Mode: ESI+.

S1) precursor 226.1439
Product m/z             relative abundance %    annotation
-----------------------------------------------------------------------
166.1228                100                     C10H16NO+ (C2H4O2 lost)
226.1431                65                      C12H20NO3+ (precursor)
194.1176                48                      C11H16NO2+ (CH4O lost)
150.0915                27                      C9H12NO+ (C3H8O2 lost)
163.0967                11
85.0649                 10                      C5H9O+
208.0960                9
103.0390                9                       C4H7O3+
168.1020                8                       C9H14NO2+ (C3H6O lost)
208.1322                8
87.0441                 7                       C4H7O2+
190.0859                6
208.0602                6
209.1036                4
122.0965                3
108.0808                3
166.0855                3
89.0598                 3
What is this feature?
Likely formula C12H19NO3 ([M+H]+, ion C12H20NO3+). Confidence 0.71. Observed at 1.9 min.

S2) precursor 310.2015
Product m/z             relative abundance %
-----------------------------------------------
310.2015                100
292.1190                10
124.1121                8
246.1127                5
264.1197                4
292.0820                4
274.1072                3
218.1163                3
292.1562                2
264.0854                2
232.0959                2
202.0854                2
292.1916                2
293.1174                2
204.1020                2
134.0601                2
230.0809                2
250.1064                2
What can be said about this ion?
Precursor loses H2O to 292.1916. By mass alone: 124.1121 C8H14N+. No formula scored well. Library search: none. Observed at 3.0 min.

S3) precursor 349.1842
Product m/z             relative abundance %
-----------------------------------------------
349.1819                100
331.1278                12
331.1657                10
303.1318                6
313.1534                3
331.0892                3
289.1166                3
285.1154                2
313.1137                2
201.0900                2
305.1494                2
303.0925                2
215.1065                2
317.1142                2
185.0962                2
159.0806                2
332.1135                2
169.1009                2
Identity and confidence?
Ion formula C14H30NaO8+; adduct and structure open. This ion alone may not settle the call. Observed at 2.9 min.

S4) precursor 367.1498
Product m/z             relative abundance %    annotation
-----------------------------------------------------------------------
367.1517                100                     C17H23N2O7+ (precursor)
349.1026                46
349.1403                23                      C17H21N2O6+ (H2O lost)
230.0818                21                      C13H12NO3+
321.1060                15
229.1004                14
331.1257                12
331.0912                12
350.1315                12
303.0935                11
247.1104                11
332.1114                11
188.0700                10                      C11H10NO2+
156.0809                9                       C11H10N+
184.0758                9                       C12H10NO+
202.0864                9                       C12H12NO2+
144.0810                8                       C10H10N+
97.0285                 7                       C5H5O2+
What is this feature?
Likely formula C17H22N2O7 ([M+H]+, ion C17H23N2O7+). Confidence 0.94. Observed at 1.5 min.

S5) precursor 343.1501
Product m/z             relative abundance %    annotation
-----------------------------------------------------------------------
343.1518                100                     C15H23N2O7+ (precursor)
297.1085                12                      C13H17N2O6+ (C2H6O lost)
297.1454                10                      C14H21N2O5+ (CH2O2 lost)
325.0999                8
255.0977                7                       C11H15N2O5+ (C4H8O2 lost)
282.1218                7                       C13H18N2O5+•
328.1272                6                       C14H20N2O7+•
310.1164                6                       C14H18N2O6+•
325.1417                6
283.1295                5                       C13H19N2O5+ (C2H4O2 lost)
279.0935                5
253.1196                3
307.0863                3
261.0772                3
326.0877                3
208.0976                3                       C11H14NO3+
233.0819                3                       C13H13O4+
215.0697                3                       C13H11O3+
Annotation?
Likely formula C15H22N2O7 ([M+H]+, ion C15H23N2O7+). Confidence 0.88. Observed at 1.6 min.

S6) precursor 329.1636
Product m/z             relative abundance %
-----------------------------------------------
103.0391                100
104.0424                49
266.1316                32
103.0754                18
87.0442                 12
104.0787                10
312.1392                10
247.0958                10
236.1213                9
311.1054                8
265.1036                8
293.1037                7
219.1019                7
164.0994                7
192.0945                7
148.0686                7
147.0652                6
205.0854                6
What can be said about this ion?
Probably not a sample metabolite as such: magnesium adduct ion, MgC15H29O4S+. Confidence 0.52. Observed at 3.1 min.

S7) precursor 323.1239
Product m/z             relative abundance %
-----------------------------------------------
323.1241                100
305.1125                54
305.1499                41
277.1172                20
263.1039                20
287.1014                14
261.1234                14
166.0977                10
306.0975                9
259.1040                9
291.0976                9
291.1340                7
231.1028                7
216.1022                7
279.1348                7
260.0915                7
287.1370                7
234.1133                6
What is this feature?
Ion formula C15H19N2O6+; adduct and structure open. Observed at 2.6 min.

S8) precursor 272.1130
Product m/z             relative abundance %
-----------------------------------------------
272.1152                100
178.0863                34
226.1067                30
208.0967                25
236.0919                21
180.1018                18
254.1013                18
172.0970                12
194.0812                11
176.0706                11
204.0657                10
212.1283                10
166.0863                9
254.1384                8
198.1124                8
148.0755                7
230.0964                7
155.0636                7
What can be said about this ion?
Precursor loses 2 H2O to 236.0919, CH2O2 to 226.1067, CH2O2 + H2O to 208.0967, C2H2O3 to 198.1124. By mass alone: 172.0970 C8H14NO3+, 166.0863 C9H12NO2+, 148.0755 C9H10NO+. No formula scored well. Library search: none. Observed at 1.2 min.

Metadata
Source given for the study: environmental samples
Instrument: Q Exactive
Material: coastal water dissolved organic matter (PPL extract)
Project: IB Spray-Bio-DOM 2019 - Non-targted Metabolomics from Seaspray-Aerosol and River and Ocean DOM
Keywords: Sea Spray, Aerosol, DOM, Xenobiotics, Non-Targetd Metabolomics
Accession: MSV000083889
